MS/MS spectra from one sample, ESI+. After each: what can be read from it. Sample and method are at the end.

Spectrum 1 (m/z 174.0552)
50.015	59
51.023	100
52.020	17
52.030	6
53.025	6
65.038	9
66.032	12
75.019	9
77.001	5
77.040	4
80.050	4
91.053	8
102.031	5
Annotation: Ranked ion formulas (unconfirmed): C10H8NO2+ 0.89. If C10H8NO2+: main product ions: 91.053 C7H7+, 66.032 C4H4N+, 65.038 C5H5+, 51.023 C4H3+. RT = 104 s

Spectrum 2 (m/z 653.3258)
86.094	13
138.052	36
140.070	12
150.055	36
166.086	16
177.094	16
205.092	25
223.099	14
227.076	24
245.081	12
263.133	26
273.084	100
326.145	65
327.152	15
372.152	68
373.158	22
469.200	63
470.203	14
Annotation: Fragment formulas: 166.086 C9H12NO2+, 150.055 C8H8NO2+, 138.052 C5H9NNaO2+. [M+Na]+ of C31H46N6O8; a weak lead is Cc1ccc(C(=O)NC2C(=O)NC(C(C)C)C(=O)N3CCCC3C(=O)N(C)CC(=O)N(C)C(C(C)C)C(=O)OC2C)c(N)c1O or something close to it. RT = 100 s.
Ranked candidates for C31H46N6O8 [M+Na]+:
  Cc1ccc(C(=O)NC2C(=O)NC(C(C)C)C(=O)N3CCCC3C(=O)N(C)CC(=O)N(C)C(C(C)C)C(=O)OC2C)c(N)c1O 0.69
  something else 0.31

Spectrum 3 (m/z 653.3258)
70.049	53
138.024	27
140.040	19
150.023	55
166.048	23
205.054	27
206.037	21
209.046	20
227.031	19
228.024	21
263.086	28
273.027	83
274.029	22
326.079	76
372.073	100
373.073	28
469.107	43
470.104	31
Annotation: [M+Na]+ of C31H46N6O8; a weak lead is Cc1ccc(C(=O)NC2C(=O)NC(C(C)C)C(=O)N3CCCC3C(=O)N(C)CC(=O)N(C)C(C(C)C)C(=O)OC2C)c(N)c1O or something close to it. A better scan would help confirm this. RT = 98 s.
Ranked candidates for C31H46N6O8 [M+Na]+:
  Cc1ccc(C(=O)NC2C(=O)NC(C(C)C)C(=O)N3CCCC3C(=O)N(C)CC(=O)N(C)C(C(C)C)C(=O)OC2C)c(N)c1O 0.65
  something else 0.35

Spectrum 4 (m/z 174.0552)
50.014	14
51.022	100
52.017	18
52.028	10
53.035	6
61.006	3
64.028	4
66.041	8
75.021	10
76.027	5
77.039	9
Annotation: Small ions: 77.039 C6H5+, 52.017 C3H2N+. Ranked ion formulas (unconfirmed): C10H8NO2+ 0.90. RT = 103 s

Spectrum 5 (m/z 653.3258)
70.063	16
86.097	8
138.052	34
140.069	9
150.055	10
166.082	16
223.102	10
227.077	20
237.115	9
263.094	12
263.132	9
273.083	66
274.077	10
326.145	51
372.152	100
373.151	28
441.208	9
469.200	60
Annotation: [M+Na]+ of C31H46N6O8; a weak lead is Cc1ccc(C(=O)NC2C(=O)NC(C(C)C)C(=O)N3CCCC3C(=O)N(C)CC(=O)N(C)C(C(C)C)C(=O)OC2C)c(N)c1O or something close to it. A better scan would help confirm this. RT = 99 s.
Ranked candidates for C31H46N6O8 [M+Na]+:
  Cc1ccc(C(=O)NC2C(=O)NC(C(C)C)C(=O)N3CCCC3C(=O)N(C)CC(=O)N(C)C(C(C)C)C(=O)OC2C)c(N)c1O 0.65
  something else 0.35

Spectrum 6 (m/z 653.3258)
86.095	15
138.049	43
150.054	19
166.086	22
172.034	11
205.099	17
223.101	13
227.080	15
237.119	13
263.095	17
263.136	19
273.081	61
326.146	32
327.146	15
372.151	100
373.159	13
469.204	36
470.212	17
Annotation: Peaks explained: 166.086 C9H12NO2+, 150.054 C8H8NO2+. [M+Na]+ of C31H46N6O8; a weak lead is Cc1ccc(C(=O)NC2C(=O)NC(C(C)C)C(=O)N3CCCC3C(=O)N(C)CC(=O)N(C)C(C(C)C)C(=O)OC2C)c(N)c1O or something close to it. RT = 101 s.
Ranked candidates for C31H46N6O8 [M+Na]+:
  Cc1ccc(C(=O)NC2C(=O)NC(C(C)C)C(=O)N3CCCC3C(=O)N(C)CC(=O)N(C)C(C(C)C)C(=O)OC2C)c(N)c1O 0.69
  something else 0.31

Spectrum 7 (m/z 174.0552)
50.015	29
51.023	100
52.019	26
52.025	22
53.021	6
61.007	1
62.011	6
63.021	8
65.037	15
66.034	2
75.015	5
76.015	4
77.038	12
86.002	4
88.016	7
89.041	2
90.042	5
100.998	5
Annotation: Ranked ion formulas (unconfirmed): C10H8NO2+ 0.78. If C10H8NO2+: main product ions: 52.019 C3H2N+, 51.023 C4H3+. RT = 103 s

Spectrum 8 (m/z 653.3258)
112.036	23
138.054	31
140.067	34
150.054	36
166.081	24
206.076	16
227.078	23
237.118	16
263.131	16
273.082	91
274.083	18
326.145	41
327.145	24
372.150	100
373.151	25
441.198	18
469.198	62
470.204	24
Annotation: Peaks explained: 263.131 C7H20N4NaO5+, 166.081 C4H12N3O4+, 150.054 C8H8NO2+, 112.036 C3H7NNaO2+. [M+Na]+ of C31H46N6O8; a weak lead is Cc1ccc(C(=O)NC2C(=O)NC(C(C)C)C(=O)N3CCCC3C(=O)N(C)CC(=O)N(C)C(C(C)C)C(=O)OC2C)c(N)c1O or something close to it. RT = 98 s.
Ranked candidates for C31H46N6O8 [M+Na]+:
  Cc1ccc(C(=O)NC2C(=O)NC(C(C)C)C(=O)N3CCCC3C(=O)N(C)CC(=O)N(C)C(C(C)C)C(=O)OC2C)c(N)c1O 0.69
  something else 0.31

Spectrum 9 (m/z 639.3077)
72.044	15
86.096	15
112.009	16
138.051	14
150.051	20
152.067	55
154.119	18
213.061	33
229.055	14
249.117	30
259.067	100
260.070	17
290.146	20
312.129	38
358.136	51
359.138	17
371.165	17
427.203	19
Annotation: Small ions: 86.096 C5H12N+, 72.044 C3H6NO+. RT = 97 s

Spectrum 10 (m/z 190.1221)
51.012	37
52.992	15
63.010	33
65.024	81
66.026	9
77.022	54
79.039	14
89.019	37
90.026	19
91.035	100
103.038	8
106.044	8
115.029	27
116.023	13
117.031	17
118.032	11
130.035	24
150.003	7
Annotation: Best ion formula, uncertain: C12H16NO+. A better scan would help confirm this. Much of the strong signal is not assigned to this ion. RT = 99 s

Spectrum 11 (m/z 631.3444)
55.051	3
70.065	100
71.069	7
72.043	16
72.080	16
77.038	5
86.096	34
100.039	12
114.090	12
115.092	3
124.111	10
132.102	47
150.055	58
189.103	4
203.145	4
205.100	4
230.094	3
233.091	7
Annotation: [M+H]+ of C31H46N6O8; a weak lead is Cc1ccc(C(=O)NC2C(=O)NC(C(C)C)C(=O)N3CCCC3C(=O)N(C)CC(=O)N(C)C(C(C)C)C(=O)OC2C)c(N)c1O or something close to it. This ion alone may not settle the call. RT = 99 s

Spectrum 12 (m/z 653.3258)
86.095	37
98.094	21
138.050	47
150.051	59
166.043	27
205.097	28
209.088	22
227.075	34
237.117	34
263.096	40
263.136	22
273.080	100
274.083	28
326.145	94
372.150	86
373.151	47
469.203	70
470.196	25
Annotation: [M+Na]+ of C31H46N6O8; a weak lead is Cc1ccc(C(=O)NC2C(=O)NC(C(C)C)C(=O)N3CCCC3C(=O)N(C)CC(=O)N(C)C(C(C)C)C(=O)OC2C)c(N)c1O or something close to it. A better scan would help confirm this. RT = 102 s.
Ranked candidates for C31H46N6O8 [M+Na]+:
  Cc1ccc(C(=O)NC2C(=O)NC(C(C)C)C(=O)N3CCCC3C(=O)N(C)CC(=O)N(C)C(C(C)C)C(=O)OC2C)c(N)c1O 0.65
  something else 0.35

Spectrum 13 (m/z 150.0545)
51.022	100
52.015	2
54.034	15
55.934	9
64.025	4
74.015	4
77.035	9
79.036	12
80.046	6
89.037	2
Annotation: Likely formula C8H7NO2 ([M+H]+, ion C8H8NO2+). A better scan would help confirm this. RT = 96 s

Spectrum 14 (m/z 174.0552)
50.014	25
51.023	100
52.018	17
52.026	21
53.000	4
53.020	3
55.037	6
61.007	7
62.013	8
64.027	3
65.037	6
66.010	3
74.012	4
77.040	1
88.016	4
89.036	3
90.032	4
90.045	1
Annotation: Ranked ion formulas (unconfirmed): C10H8NO2+ 0.93. If C10H8NO2+: main product ions: 65.037 C5H5+, 52.018 C3H2N+, 51.023 C4H3+. RT = 102 s

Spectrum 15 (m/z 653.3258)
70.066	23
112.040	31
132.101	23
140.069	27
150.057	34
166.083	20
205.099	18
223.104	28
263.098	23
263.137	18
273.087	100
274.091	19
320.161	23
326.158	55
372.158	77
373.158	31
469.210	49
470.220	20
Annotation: [M+Na]+ of C31H46N6O8; a weak lead is Cc1ccc(C(=O)NC2C(=O)NC(C(C)C)C(=O)N3CCCC3C(=O)N(C)CC(=O)N(C)C(C(C)C)C(=O)OC2C)c(N)c1O or something close to it. A better scan would help confirm this. RT = 103 s.
Ranked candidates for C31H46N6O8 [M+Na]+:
  Cc1ccc(C(=O)NC2C(=O)NC(C(C)C)C(=O)N3CCCC3C(=O)N(C)CC(=O)N(C)C(C(C)C)C(=O)OC2C)c(N)c1O 0.65
  something else 0.35

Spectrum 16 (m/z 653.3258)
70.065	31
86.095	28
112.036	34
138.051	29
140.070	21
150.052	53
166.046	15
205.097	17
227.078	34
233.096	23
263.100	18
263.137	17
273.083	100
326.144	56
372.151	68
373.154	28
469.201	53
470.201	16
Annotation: [M+Na]+ of C31H46N6O8; a weak lead is Cc1ccc(C(=O)NC2C(=O)NC(C(C)C)C(=O)N3CCCC3C(=O)N(C)CC(=O)N(C)C(C(C)C)C(=O)OC2C)c(N)c1O or something close to it. RT = 101 s.
Ranked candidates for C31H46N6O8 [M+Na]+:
  Cc1ccc(C(=O)NC2C(=O)NC(C(C)C)C(=O)N3CCCC3C(=O)N(C)CC(=O)N(C)C(C(C)C)C(=O)OC2C)c(N)c1O 0.68
  something else 0.32

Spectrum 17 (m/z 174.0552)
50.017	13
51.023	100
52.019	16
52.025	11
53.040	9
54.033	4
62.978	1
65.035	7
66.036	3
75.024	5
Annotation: Small ions: 53.040 C4H5+, 52.019 C3H2N+, 51.023 C4H3+. Ranked ion formulas (unconfirmed): C10H8NO2+ 0.83. RT = 103 s

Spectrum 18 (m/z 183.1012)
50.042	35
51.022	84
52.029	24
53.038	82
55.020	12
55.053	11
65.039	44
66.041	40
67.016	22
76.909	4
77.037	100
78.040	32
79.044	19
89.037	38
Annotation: Main product ions: 89.037 C7H5+, 67.016 C4H3O+, 65.039 C5H5+, 55.053 C4H7+, 53.038 C4H5+, 51.022 C4H3+. Likely formula C10H14O3 ([M+H]+, ion C10H15O3+). RT = 95 s

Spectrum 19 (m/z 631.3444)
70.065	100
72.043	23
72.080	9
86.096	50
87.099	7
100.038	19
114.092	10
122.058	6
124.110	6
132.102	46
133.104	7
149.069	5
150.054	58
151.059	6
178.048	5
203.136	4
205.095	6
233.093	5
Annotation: [M+H]+ of C31H46N6O8; a weak lead is Cc1ccc(C(=O)NC2C(=O)NC(C(C)C)C(=O)N3CCCC3C(=O)N(C)CC(=O)N(C)C(C(C)C)C(=O)OC2C)c(N)c1O or something close to it. This ion alone may not settle the call. RT = 101 s

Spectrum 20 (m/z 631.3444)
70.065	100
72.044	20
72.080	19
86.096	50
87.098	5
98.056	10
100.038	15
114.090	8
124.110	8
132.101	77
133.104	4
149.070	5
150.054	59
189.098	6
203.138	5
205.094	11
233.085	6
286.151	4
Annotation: [M+H]+ of C31H46N6O8; a weak lead is Cc1ccc(C(=O)NC2C(=O)NC(C(C)C)C(=O)N3CCCC3C(=O)N(C)CC(=O)N(C)C(C(C)C)C(=O)OC2C)c(N)c1O or something close to it. This ion alone may not settle the call. RT = 103 s

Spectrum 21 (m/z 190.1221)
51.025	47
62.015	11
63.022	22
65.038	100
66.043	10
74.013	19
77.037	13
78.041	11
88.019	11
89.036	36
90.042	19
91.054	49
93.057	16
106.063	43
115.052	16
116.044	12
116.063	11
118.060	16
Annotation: Fragment formulas: 91.054 C7H7+, 65.038 C5H5+. Likely formula C12H15NO ([M+H]+, ion C12H16NO+). RT = 99 s

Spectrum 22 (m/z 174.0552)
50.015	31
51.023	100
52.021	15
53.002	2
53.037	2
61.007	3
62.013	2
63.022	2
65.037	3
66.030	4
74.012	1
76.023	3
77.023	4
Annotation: Small ions: 51.023 C4H3+. Ranked ion formulas (unconfirmed): C10H8NO2+ 0.87. RT = 101 s

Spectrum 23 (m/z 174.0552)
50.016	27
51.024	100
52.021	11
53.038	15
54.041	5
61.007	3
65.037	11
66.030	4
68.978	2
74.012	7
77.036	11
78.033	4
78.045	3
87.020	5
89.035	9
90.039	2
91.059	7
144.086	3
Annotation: Best ion formula, uncertain: C10H8NO2+. A better scan would help confirm this. RT = 92 s

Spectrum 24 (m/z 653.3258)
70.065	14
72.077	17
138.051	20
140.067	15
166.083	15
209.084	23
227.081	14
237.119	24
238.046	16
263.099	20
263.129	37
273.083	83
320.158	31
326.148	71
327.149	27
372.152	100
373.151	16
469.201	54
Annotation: [M+Na]+ of C31H46N6O8; a weak lead is Cc1ccc(C(=O)NC2C(=O)NC(C(C)C)C(=O)N3CCCC3C(=O)N(C)CC(=O)N(C)C(C(C)C)C(=O)OC2C)c(N)c1O or something close to it. RT = 102 s.
Ranked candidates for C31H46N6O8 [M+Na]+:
  Cc1ccc(C(=O)NC2C(=O)NC(C(C)C)C(=O)N3CCCC3C(=O)N(C)CC(=O)N(C)C(C(C)C)C(=O)OC2C)c(N)c1O 0.68
  something else 0.32

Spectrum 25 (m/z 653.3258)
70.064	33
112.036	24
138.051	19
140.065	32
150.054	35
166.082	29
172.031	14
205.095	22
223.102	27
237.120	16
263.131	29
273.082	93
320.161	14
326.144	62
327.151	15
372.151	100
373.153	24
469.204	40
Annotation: Main product ions: 150.054 C8H8NO2+, 70.064 C4H8N+. [M+Na]+ of C31H46N6O8; a weak lead is Cc1ccc(C(=O)NC2C(=O)NC(C(C)C)C(=O)N3CCCC3C(=O)N(C)CC(=O)N(C)C(C(C)C)C(=O)OC2C)c(N)c1O or something close to it. RT = 103 s.
Ranked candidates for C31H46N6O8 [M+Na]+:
  Cc1ccc(C(=O)NC2C(=O)NC(C(C)C)C(=O)N3CCCC3C(=O)N(C)CC(=O)N(C)C(C(C)C)C(=O)OC2C)c(N)c1O 0.69
  something else 0.31

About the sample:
Source: Antarctic bacteria
MS platform: Agilent QTOF
Sample: medium: YES; treatment: lipopolysaccharide (LPS)
Dataset: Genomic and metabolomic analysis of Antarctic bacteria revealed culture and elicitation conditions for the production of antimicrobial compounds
